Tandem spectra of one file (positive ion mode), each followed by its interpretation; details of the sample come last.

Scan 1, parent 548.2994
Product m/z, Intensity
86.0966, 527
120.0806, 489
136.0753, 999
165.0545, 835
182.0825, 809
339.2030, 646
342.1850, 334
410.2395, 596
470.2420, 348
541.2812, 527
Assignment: Small ions: 120.0806 C8H10N+, 86.0966 C5H12N+. Retention 301 s.

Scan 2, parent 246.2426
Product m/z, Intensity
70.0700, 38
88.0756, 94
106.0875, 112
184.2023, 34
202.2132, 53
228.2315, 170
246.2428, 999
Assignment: Losses from the precursor: H2O to 228.2315. The ion is C14H32NO2+. A better scan would help confirm this. Confidence 0.98. Retention 303 s.

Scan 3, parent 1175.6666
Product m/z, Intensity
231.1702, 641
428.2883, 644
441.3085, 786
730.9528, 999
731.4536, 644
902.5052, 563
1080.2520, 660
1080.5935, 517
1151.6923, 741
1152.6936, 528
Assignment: No annotation. Retention 303 s.

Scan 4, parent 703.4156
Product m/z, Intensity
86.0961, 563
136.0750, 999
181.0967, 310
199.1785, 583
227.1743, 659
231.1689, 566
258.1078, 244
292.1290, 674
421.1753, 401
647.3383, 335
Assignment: Small ions: 86.0961 C5H12N+. Retention 304 s.

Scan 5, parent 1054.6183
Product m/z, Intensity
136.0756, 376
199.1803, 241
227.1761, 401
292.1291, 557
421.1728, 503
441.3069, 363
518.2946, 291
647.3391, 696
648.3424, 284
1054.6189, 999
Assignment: Small ions: 136.0756 C8H10NO+. Retention 305 s.

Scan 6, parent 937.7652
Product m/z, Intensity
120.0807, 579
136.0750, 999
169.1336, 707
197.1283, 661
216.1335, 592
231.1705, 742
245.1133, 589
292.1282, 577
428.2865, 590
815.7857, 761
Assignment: Small ions: 169.1336 C9H17N2O+, 120.0807 C8H10N+. Retention 307 s.

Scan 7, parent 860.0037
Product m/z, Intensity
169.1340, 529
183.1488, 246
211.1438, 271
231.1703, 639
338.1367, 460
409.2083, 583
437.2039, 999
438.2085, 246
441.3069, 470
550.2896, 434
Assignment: Small ions: 169.1340 C9H17N2O+. Retention 308 s.

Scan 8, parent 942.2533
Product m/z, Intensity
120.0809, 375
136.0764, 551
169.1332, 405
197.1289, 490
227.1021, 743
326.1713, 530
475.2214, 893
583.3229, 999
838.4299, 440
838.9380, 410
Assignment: Small ions: 169.1332 C9H17N2O+, 120.0809 C8H10N+. Retention 310 s.

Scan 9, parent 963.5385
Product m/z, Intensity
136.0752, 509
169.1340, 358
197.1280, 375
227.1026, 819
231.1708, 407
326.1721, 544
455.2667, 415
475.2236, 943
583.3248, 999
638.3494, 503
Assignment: Small ions: 169.1340 C9H17N2O+. Retention 311 s.

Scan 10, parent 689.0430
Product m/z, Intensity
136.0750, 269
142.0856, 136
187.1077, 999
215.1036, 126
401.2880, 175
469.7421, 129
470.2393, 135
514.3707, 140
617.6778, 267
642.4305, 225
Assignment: No annotation. Retention 316 s.

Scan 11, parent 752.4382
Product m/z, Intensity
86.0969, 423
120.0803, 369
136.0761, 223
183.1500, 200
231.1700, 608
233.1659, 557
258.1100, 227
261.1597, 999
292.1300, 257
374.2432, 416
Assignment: Small ions: 136.0761 C8H10NO+, 86.0969 C5H12N+. Retention 317 s.

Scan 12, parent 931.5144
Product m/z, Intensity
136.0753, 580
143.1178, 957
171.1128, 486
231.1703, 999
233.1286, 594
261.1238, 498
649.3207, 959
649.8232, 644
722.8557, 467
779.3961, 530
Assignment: Small ions: 171.1128 C8H15N2O2+, 143.1178 C7H15N2O+, 136.0753 C8H10NO+. Retention 319 s.

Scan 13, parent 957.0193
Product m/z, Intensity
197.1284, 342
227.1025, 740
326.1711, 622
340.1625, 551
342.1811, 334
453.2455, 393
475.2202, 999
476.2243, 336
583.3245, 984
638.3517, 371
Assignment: Unassigned. Retention 324 s.

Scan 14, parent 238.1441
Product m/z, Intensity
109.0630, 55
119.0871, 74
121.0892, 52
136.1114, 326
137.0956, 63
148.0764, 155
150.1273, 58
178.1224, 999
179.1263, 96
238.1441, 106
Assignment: Losses from the precursor: C2H4O2 to 178.1224. Main product ions: 178.1224 C11H16NO+, 148.0764 C9H10NO+, 136.1114 C9H14N+. C13H20NO3+; most likely C13H19NO3 as [M+H]+. No structure assigned. Confidence 0.85. Retention 325 s.

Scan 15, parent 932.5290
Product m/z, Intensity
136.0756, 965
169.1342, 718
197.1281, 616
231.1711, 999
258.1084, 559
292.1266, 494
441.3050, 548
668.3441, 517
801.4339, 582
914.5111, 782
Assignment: Small ions: 136.0756 C8H10NO+. Retention 329 s.

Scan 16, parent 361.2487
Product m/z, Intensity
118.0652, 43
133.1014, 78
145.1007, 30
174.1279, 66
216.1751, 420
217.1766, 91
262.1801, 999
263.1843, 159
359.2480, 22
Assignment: C21H33N2O3+; most likely C21H32N2O3 as [M+H]+. No structure assigned. A better scan would help confirm this. Confidence 0.70. Retention 401 s.

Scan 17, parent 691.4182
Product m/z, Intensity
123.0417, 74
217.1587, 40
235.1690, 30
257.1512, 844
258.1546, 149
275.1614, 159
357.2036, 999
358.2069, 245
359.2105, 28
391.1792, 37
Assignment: Main product ions: 357.2036 C20H30NaO4+, 275.1614 C15H24NaO3+, 257.1512 C15H22NaO2+, 123.0417 C5H8NaO2+. Tentative composition C40H60NaO8+. Likely class: Prenol lipids. Confidence 0.82. Retention 424 s.

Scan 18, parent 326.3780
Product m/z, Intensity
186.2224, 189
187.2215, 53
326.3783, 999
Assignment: Didecyl-dimethylammonium, CCCCCCCCCC[N+](C)(C)CCCCCCCCCC or a close isomer (C22H48N, [M]+). Confidence 0.96. Retention 474 s.
Ranked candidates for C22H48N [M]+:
  Didecyl-dimethylammonium, CCCCCCCCCC[N+](C)(C)CCCCCCCCCC (0.96)
  other (0.04)

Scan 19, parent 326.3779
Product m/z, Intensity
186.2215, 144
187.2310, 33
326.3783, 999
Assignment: Didecyl-dimethylammonium, CCCCCCCCCC[N+](C)(C)CCCCCCCCCC or a close isomer (C22H48N, [M]+). Confidence 0.96. Retention 475 s.
Ranked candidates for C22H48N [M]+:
  Didecyl-dimethylammonium, CCCCCCCCCC[N+](C)(C)CCCCCCCCCC (0.96)
  other (0.04)

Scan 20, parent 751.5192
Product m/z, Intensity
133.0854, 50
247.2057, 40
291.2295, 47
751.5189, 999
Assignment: Tentative composition C37H76NaO13+. This ion alone may not settle the call. Confidence 0.71. Retention 483 s.

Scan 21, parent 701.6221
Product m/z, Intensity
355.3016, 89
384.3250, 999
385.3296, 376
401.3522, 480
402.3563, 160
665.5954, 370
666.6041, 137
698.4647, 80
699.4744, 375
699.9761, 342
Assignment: Tentative composition C44H81N2O4+. Retention 576 s.

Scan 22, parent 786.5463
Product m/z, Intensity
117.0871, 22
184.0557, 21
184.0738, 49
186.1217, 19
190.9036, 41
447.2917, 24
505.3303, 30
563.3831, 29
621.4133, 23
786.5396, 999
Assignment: Tentative composition C43H79NO9P+. What was isolated is the M+2 isotope of that ion. Retention 609 s.

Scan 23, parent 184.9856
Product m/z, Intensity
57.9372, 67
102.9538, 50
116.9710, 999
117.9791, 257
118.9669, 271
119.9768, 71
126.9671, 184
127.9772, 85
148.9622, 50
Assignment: Reads as inorganic or metal-containing ion. Confidence 0.80. Retention 666 s.

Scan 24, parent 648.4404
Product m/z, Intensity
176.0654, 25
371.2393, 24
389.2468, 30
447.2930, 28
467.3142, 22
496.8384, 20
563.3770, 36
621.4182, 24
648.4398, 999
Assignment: Tentative composition C39H63NNaO3S+. A better scan would help confirm this. Confidence 0.66. Retention 685 s.

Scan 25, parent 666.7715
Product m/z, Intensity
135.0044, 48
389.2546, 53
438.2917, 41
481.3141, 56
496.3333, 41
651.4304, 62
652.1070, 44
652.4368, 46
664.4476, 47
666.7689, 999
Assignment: Reads as inorganic or metal-containing ion. A better scan would help confirm this. Confidence 0.77. Retention 706 s.

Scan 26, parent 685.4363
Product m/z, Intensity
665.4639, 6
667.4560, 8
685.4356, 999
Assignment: Tentative composition C42H63NaO4P+. This ion alone may not settle the call. Retention 709 s.

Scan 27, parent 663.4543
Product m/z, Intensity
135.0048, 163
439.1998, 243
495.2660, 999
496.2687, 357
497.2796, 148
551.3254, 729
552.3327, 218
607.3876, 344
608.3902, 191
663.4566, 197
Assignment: The ion is C42H64O4P+. A better scan would help confirm this. Retention 710 s.

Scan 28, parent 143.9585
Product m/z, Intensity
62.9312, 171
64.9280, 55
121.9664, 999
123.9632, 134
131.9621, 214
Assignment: Reads as inorganic or metal-containing ion. Confidence 0.80. Retention 716 s.

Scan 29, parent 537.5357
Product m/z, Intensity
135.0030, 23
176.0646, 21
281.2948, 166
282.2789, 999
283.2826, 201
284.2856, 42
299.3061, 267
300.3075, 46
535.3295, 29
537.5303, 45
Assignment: Fragments: 299.3061 C18H39N2O+, 282.2789 C18H36NO+. Tentatively N-[2-(hexadecanoylamino)ethyl]hexadecanamide, CCCCCCCCCCCCCCCC(=O)NCCNC(=O)CCCCCCCCCCCCCCC or a related isomer (C34H68N2O2, [M+H]+). Confidence 0.68. Retention 717 s.
Ranked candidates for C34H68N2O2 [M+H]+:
  N-[2-(hexadecanoylamino)ethyl]hexadecanamide, CCCCCCCCCCCCCCCC(=O)NCCNC(=O)CCCCCCCCCCCCCCC (0.68)
  other (0.32)

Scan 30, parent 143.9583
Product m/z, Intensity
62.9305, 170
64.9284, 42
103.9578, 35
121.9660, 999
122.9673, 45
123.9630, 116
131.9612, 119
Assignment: Reads as inorganic or metal-containing ion. Confidence 0.80. Retention 749 s.

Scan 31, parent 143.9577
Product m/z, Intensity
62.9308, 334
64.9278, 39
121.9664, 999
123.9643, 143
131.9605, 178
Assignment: Reads as inorganic or metal-containing ion. Confidence 0.80. Retention 775 s.

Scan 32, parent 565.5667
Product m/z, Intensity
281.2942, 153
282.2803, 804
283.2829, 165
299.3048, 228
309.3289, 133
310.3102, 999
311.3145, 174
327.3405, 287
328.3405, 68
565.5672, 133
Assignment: The ion is C36H73N2O2+. A better scan would help confirm this. Retention 786 s.

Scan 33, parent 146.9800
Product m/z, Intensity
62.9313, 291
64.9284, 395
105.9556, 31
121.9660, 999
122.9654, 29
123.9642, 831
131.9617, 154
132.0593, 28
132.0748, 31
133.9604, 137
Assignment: Reads as inorganic or metal-containing ion. Confidence 0.80. Retention 789 s.

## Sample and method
Source given for the study: food metagenome
MS platform: maXis
Material: food and beverage
Method: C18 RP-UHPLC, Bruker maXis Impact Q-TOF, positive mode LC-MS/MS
Extract: ethanol
Title: Global Foodomics dataset 3500
MassIVE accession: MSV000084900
